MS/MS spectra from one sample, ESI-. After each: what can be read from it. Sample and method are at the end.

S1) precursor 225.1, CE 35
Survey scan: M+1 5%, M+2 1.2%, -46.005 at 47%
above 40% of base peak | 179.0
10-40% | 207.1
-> Best ion formula, uncertain: C7H13O8-. This scan alone may not settle the call. Observed at 1410 s.

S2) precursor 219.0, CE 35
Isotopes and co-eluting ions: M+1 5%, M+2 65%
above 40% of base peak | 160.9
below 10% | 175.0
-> Best ion formula, uncertain: C8H5Cl2O3-. Observed at 1419 s.

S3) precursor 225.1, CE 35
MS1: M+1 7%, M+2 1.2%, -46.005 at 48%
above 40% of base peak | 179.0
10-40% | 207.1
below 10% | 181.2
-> Best ion formula, uncertain: C7H13O8-. This scan alone may not settle the call. Observed at 1408 s.

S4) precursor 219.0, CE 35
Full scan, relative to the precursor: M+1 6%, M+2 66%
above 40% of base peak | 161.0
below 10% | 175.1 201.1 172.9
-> Composition C8H5Cl2O3-; not identified further. This scan alone may not settle the call. Observed at 1415 s.

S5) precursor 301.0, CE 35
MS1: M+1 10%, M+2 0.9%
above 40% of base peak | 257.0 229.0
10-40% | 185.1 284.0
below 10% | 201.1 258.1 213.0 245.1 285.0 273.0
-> Best ion formula, uncertain: C14H5O8-. This scan alone may not settle the call. Observed at 1421 s.

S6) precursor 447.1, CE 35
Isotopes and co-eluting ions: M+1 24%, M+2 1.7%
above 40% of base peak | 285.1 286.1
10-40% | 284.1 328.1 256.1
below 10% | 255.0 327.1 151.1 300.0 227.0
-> Best ion formula, uncertain: C21H19O11-. This scan alone may not settle the call. Observed at 1424 s.

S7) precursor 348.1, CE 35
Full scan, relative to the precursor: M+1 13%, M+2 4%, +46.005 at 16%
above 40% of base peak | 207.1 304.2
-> Best ion formula, uncertain: C16H18N3O4S-. This scan alone may not settle the call. Observed at 1420 s.

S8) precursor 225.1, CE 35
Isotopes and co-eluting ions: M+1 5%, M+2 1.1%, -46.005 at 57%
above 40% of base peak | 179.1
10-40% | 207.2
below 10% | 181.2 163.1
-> Best ion formula, uncertain: C7H13O8-. This scan alone may not settle the call. Observed at 1424 s.

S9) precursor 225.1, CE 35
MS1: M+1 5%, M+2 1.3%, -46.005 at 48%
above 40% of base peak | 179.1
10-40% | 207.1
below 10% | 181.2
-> Best ion formula, uncertain: C7H13O8-. This scan alone may not settle the call. Observed at 1413 s.

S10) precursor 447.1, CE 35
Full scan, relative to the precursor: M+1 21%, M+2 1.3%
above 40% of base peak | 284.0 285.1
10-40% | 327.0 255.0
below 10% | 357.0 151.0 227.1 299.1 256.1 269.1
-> Best ion formula, uncertain: C21H19O11-. This scan alone may not settle the call. Observed at 1421 s.

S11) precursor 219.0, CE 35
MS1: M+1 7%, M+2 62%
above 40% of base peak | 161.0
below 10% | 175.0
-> [M-H]- of C8H6Cl2O3; best candidate, uncertain: 2,4-Dichlorophenoxyacetic acid, O=C(O)COc1ccc(Cl)cc1Cl. Observed at 1425 s.

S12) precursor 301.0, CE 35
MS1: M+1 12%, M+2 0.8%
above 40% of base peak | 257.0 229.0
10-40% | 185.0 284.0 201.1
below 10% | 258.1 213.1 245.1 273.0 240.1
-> Best ion formula, uncertain: C14H5O8-. This scan alone may not settle the call. Observed at 1417 s.

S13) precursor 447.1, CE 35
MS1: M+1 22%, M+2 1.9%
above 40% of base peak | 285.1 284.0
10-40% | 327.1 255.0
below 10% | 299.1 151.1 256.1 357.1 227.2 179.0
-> Best ion formula, uncertain: C21H19O11-. This scan alone may not settle the call. Observed at 1427 s.

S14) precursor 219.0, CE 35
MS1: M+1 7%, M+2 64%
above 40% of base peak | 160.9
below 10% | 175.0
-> Best ion formula, uncertain: C8H5Cl2O3-. This scan alone may not settle the call. Observed at 1410 s.

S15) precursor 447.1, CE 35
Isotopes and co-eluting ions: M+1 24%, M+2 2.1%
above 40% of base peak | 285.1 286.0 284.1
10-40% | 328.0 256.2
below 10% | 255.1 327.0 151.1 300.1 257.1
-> [M-H]- of C21H20O11; a weak lead is Kaempferol-3-O-glucoside, O=c1c(OC2OC(CO)C(O)C(O)C2O)c(-c2ccc(O)cc2)oc2cc(O)cc(O)c12 or something close to it. Likely class: Flavonoids. This scan alone may not settle the call. Observed at 1425 s.
Candidates for C21H20O11 [M-H]-, with the chance of each: 0.10 Cyanidin 3-Galactoside, [O-]c1cc(-c2[o+]c3cc(O)cc(O)c3cc2OC2OC(CO)C(O)C(O)C2O)ccc1O; 0.05 Kaempferol-3-O-glucoside, O=c1c(OC2OC(CO)C(O)C(O)C2O)c(-c2ccc(O)cc2)oc2cc(O)cc(O)c12; 0.03 Luteolin-7-glucoside, O=c1cc(-c2ccc(O)c(O)c2)oc2cc(OC3OC(CO)C(O)C(O)C3O)cc(O)c12; 0.82 something else

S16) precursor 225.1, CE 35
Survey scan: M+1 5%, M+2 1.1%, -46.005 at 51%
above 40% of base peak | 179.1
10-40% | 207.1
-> Best ion formula, uncertain: C7H13O8-. This scan alone may not settle the call. Observed at 1411 s.

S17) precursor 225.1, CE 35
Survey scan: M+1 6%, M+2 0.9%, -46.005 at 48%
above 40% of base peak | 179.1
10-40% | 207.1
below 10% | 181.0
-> Best ion formula, uncertain: C7H13O8-. This scan alone may not settle the call. Observed at 1415 s.

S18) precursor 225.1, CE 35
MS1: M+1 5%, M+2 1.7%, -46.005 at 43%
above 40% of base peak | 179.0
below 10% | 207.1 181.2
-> Best ion formula, uncertain: C7H13O8-. This scan alone may not settle the call. Observed at 1426 s.

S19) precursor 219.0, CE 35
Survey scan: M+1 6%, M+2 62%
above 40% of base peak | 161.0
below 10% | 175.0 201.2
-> Best ion formula, uncertain: C8H5Cl2O3-. This scan alone may not settle the call. Observed at 1421 s.

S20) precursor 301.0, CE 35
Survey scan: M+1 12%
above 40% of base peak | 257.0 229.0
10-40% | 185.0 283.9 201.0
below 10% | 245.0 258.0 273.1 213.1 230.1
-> Best ion formula, uncertain: C14H5O8-. Observed at 1416 s.

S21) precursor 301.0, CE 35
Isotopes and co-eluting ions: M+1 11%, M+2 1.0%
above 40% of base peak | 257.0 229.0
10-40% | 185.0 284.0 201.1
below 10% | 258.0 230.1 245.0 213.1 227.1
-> Best ion formula, uncertain: C14H5O8-. Observed at 1419 s.

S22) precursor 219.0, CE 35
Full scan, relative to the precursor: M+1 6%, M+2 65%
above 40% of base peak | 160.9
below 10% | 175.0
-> Composition C8H5Cl2O3-; not identified further. This scan alone may not settle the call. Observed at 1417 s.

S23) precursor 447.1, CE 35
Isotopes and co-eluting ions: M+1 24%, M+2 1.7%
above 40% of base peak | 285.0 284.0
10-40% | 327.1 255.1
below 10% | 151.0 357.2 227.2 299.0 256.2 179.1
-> Best ion formula, uncertain: C21H19O11-. Observed at 1424 s.

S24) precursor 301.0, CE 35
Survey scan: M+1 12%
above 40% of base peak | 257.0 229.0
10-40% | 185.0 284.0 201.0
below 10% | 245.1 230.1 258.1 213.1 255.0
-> Composition C14H5O8-; not identified further. This scan alone may not settle the call. Observed at 1414 s.

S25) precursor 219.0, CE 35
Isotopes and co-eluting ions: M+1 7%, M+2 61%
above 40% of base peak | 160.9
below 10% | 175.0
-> [M-H]- of C8H6Cl2O3; best candidate, uncertain: 2,4-Dichlorophenoxyacetic acid, O=C(O)COc1ccc(Cl)cc1Cl. Observed at 1426 s.

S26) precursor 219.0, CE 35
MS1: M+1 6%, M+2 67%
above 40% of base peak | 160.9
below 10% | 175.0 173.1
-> Composition C8H5Cl2O3-; not identified further. This scan alone may not settle the call. Observed at 1412 s.

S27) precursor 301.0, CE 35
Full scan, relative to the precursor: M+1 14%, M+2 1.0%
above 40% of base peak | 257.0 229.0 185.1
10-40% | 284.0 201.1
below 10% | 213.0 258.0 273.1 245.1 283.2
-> Best ion formula, uncertain: C14H5O8-. Observed at 1409 s.

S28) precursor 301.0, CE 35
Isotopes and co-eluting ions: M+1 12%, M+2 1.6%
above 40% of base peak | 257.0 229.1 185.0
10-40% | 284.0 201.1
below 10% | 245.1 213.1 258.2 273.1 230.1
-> Best ion formula, uncertain: C14H5O8-. This scan alone may not settle the call. Observed at 1412 s.

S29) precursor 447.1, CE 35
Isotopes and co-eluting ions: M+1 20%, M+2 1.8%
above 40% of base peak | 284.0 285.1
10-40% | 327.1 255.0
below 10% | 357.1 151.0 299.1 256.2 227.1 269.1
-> Best ion formula, uncertain: C21H19O11-. This scan alone may not settle the call. Observed at 1422 s.

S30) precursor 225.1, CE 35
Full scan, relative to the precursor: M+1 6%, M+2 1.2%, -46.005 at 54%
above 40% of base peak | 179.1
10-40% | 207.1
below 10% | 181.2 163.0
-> Best ion formula, uncertain: C7H13O8-. This scan alone may not settle the call. Observed at 1420 s.

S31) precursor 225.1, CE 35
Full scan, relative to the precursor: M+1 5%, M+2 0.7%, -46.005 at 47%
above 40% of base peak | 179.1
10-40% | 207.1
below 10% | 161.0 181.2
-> Best ion formula, uncertain: C7H13O8-. This scan alone may not settle the call. Observed at 1418 s.

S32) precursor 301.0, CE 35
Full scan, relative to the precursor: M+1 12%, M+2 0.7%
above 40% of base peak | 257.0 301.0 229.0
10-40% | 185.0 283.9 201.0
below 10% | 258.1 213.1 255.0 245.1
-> Best ion formula, uncertain: C14H5O8-. This scan alone may not settle the call. Observed at 1411 s.

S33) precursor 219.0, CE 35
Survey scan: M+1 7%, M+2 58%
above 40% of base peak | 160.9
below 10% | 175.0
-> Best ion formula, uncertain: C8H5Cl2O3-. Observed at 1423 s.

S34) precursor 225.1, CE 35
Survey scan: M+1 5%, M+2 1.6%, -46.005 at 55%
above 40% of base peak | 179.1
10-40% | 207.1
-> Best ion formula, uncertain: C7H13O8-. This scan alone may not settle the call. Observed at 1417 s.

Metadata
Listed for the study as a whole: Jatropha curcas, blank sample
Acquired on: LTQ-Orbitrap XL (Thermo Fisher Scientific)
Run details: isolate: KDRI2022_SE15_JC0001; dev stage: stage 1 (female flower-buds); organism: Jatropha curcas
Title: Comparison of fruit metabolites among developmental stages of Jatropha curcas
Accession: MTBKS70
